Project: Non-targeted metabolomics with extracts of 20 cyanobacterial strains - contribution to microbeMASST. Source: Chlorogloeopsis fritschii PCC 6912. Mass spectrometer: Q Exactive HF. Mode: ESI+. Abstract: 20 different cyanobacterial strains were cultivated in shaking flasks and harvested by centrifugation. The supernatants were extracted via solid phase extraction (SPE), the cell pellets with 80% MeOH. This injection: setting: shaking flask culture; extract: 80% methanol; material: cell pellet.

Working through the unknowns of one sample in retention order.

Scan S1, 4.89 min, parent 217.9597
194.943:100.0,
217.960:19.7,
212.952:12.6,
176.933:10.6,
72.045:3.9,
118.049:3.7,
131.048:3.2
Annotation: Reads as inorganic or metal-containing ion. Confidence 0.80.

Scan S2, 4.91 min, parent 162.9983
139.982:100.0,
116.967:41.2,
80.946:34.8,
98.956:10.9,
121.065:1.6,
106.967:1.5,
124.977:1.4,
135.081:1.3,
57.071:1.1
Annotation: Reads as inorganic or metal-containing ion. Confidence 0.80.

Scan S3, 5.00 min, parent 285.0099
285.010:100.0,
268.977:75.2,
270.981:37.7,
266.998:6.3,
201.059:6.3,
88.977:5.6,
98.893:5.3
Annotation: Reads as inorganic or metal-containing ion. Confidence 0.80.

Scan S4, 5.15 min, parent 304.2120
304.212:100.0 "C15H30NO5+ precursor",
156.175:66.6 "C10H22N+",
100.112:24.9 "C6H14N+",
114.128:18.9 "C7H16N+",
72.081:14.5 "C4H10N+",
174.185:8.0 "C10H24NO+",
58.066:5.5 "C3H8N+",
57.071:4.3 "C4H9+",
224.249:4.3,
272.188:4.1,
73.029:3.4 "C3H5O2+",
182.811:3.3,
273.263:3.1,
148.184:3.0
Annotation: Ion formula probably C15H30NO5+. Confidence 0.77.

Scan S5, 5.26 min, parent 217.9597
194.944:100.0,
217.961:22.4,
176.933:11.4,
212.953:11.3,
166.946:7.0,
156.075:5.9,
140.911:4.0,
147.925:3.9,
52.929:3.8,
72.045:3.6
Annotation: Reads as inorganic or metal-containing ion. Confidence 0.80.

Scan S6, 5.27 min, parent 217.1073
155.070:100.0 "C8H11O3+ loss of C2H6O2",
111.045:64.1 "C6H7O2+",
173.081:59.8 "C8H13O4+ loss of C2H4O",
217.107:42.0 "C10H17O5+ precursor",
83.050:30.4 "C5H7O+",
101.060:17.7 "C5H9O2+",
193.947:16.4,
129.055:14.5 "C6H9O3+ loss of C4H8O2",
55.055:10.3 "C4H7+",
89.060:9.1 "C4H9O2+",
87.045:8.7 "C4H7O2+",
85.065:7.2 "C5H9O+",
127.076:6.4 "C7H11O2+ loss of C3H6O3",
113.059:5.9 "C6H9O2+"
Annotation: [M+H]+ of C10H16O5; best candidate, uncertain: Lactone G (AA-DEG), O=C1CCCCC(=O)OCCOCCO1. Confidence 0.61.
Structure candidates for C10H16O5 [M+H]+, most likely first: Lactone G (AA-DEG), O=C1CCCCC(=O)OCCOCCO1: 0.61 | other: 0.39

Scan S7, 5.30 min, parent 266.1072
182.050:100.0 "C6H8N5S+ loss of C5H8O",
266.107:33.3 "C11H16N5OS+ precursor",
248.097:13.9 "C11H14N5S+ loss of H2O",
231.070:7.6 "C11H11N4S+ loss of H2O + NH3",
224.250:5.0,
194.050:4.1 "C7H8N5S+ loss of C4H8O",
165.024:3.8,
53.995:3.0
Annotation: Likely CSc1nc(NCC=C(C)CO)c2[nH]cnc2n1 (C11H15N5OS, [M+H]+). Confidence 0.80.
Structure candidates for C11H15N5OS [M+H]+, most likely first: CSc1nc(NCC=C(C)CO)c2[nH]cnc2n1: 0.80 | other: 0.20

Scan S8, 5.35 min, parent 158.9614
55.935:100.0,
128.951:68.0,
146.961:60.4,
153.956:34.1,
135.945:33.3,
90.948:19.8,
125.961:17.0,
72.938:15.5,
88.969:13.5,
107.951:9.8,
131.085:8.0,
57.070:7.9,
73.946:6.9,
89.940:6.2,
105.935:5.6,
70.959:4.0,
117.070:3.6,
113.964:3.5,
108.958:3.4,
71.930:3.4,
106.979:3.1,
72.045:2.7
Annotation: Reads as inorganic or metal-containing ion. Confidence 0.80.

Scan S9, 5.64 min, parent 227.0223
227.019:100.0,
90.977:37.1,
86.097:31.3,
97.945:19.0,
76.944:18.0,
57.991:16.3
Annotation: Reads as inorganic or metal-containing ion. Confidence 0.65.

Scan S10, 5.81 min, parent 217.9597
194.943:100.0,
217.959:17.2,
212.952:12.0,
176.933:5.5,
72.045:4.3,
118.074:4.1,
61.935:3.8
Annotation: Reads as inorganic or metal-containing ion. Confidence 0.80.

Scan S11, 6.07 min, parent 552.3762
70.066:100.0 "C4H8N+",
183.149:72.0 "C10H19N2O+",
211.144:43.5 "C11H19N2O2+",
342.239:20.2 "C17H32N3O4+",
86.097:18.4 "C5H12N+",
245.186:8.8 "C12H25N2O3+",
224.237:4.1 "C15H30N+",
86.103:3.4,
349.786:2.9,
427.071:2.5,
527.456:2.4,
402.939:2.3,
73.047:2.2
Annotation: Tentatively CC(C)CC(N)C(=O)N1CCCC1C(=O)N1CCCC1C(=O)NC(CC(C)C)C(=O)NC(CC(C)C)C(=O)O or a related isomer (C28H49N5O6, [M+H]+). Confidence 0.50.

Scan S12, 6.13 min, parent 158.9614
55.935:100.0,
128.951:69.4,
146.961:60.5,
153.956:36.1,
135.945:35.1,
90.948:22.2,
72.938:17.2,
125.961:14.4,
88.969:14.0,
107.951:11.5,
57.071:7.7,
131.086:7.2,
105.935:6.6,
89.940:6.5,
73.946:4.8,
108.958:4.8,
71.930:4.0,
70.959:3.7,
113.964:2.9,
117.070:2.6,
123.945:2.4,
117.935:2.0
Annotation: Reads as inorganic or metal-containing ion. Confidence 0.80.

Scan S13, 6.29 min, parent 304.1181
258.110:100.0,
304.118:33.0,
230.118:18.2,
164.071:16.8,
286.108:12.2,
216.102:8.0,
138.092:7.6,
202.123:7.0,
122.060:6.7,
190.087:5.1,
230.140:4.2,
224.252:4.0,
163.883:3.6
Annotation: C16H18NO5+; most likely C16H17NO5 as [M+H]+. No structure assigned.

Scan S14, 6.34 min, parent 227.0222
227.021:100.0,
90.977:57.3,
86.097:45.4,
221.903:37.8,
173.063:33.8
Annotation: Reads as inorganic or metal-containing ion. A better scan would help confirm this. Confidence 0.78.

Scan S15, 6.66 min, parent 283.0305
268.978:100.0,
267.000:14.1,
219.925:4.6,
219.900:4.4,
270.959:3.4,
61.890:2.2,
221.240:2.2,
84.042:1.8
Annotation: Reads as inorganic or metal-containing ion. Confidence 0.80.

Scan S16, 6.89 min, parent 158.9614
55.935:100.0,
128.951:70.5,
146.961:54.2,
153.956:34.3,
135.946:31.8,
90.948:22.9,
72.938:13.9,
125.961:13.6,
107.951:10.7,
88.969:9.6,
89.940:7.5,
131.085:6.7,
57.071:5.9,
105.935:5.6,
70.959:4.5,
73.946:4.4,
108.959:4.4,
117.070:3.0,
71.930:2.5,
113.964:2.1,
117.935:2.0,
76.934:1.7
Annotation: Reads as inorganic or metal-containing ion. Confidence 0.80.

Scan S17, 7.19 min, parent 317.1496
229.134:100.0 "C14H17N2O+ loss of C3H4O3",
257.128:49.5,
289.154:32.6,
271.144:31.7 "C16H19N2O2+ loss of CH2O2",
299.140:11.5 "C17H19N2O3+ loss of H2O",
152.070:9.6 "C8H10NO2+",
255.149:9.6 "C16H19N2O+ loss of CH2O3",
243.148:5.8,
134.060:4.8 "C8H8NO+",
224.240:4.4,
229.107:3.9,
253.135:3.0,
201.140:2.9,
106.066:2.7,
127.006:2.4
Annotation: C17H21N2O4+; most likely C17H20N2O4 as [M+H]+. No structure assigned. Confidence 0.86.
Structure candidates for C17H20N2O4 [M+H]+, most likely first: CCC1=C(C)C(=O)NC1=Cc1[nH]c(C=O)c(CCC(=O)O)c1C (in silico): 0.11 | CCC1=C(C)C(=Cc2[nH]c(C=O)c(CCC(=O)O)c2C)NC1=O (in silico): 0.05 | other: 0.84

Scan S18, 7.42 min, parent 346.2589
346.259:100.0 "C18H36NO5+ precursor",
156.175:95.9 "C10H22N+",
100.113:23.6 "C6H14N+",
303.340:15.5,
114.128:14.9 "C7H16N+",
72.081:14.0 "C4H10N+",
290.195:12.1,
272.185:8.4,
174.186:7.9 "C10H24NO+",
57.070:4.8 "C4H9+"
Annotation: C18H36NO5+; most likely C18H35NO5 as [M+H]+. No structure assigned. Confidence 0.87.

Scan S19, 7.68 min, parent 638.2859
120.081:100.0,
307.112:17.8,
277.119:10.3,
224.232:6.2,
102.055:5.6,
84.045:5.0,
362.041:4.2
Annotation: Small ions: 120.081 C8H10N+, 102.055 C4H8NO2+, 84.045 C4H6NO+. Ranked ion formulas (unconfirmed): C37H40N3O7+ 0.21. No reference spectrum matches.

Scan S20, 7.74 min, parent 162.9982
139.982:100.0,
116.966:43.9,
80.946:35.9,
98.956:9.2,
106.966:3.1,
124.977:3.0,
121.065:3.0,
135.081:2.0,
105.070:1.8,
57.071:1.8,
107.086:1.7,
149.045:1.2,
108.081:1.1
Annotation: Reads as inorganic or metal-containing ion. Confidence 0.80.

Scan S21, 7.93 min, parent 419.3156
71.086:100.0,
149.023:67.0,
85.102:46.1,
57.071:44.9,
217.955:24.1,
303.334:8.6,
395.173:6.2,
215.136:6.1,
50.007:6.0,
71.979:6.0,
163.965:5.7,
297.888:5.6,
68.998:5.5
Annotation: Ranked ion formulas (unconfirmed): C26H43O4+ 0.79. If right, neutral C26H42O4, [M+H]+. Assuming C26H43O4+: peaks explained: 149.023 C8H5O3+, 85.102 C6H13+, 71.086 C5H11+, 68.998 C3HO2+, 57.071 C4H9+. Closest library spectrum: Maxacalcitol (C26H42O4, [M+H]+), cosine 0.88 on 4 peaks; too weak to name it.

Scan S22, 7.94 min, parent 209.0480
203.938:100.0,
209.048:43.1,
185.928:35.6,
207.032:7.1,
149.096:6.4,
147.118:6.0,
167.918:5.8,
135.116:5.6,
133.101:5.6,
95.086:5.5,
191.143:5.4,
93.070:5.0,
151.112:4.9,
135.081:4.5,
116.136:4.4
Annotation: Reads as inorganic or metal-containing ion. Confidence 0.80.
